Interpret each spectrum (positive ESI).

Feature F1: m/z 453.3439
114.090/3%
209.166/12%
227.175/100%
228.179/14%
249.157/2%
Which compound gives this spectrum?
Ion formula probably C24H45N4O4+. It comes off at 91 s.

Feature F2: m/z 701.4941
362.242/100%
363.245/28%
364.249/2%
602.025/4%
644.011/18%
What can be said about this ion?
Ion formula probably C36H66N6NaO6+. It comes off at 184 s.

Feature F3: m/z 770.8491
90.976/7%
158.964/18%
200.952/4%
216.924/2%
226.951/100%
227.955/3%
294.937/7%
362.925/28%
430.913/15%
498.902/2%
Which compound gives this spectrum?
Reads as salt cluster ion (C11H7O18F6Na10+). A better scan would help confirm this. It comes off at 678 s.

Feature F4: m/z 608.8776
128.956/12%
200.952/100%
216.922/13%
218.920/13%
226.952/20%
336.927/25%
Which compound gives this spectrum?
Likely inorganic or metal-containing ion. It comes off at 488 s.

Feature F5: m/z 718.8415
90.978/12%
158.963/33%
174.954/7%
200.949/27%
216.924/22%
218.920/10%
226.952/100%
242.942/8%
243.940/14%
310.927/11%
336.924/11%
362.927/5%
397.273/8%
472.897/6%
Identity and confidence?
Ranked ion formulas (unconfirmed): C14H15BrCl2KN2O20+, score 0.62. If right, neutral C14H15BrCl2N2O20, [M+K]+. It comes off at 683 s.

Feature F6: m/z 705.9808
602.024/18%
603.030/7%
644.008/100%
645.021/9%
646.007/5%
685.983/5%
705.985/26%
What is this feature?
No annotation. It comes off at 73 s.

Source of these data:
Source given for the study: Marine Sediment
Acquired on: impact
Run details: method: C18 RP-UHPLC, positive mode, Bruker maXis Impact; material: marine reef sediment; extract: 50% methanol
Dataset: SEED Sediment Samples Dec 2018
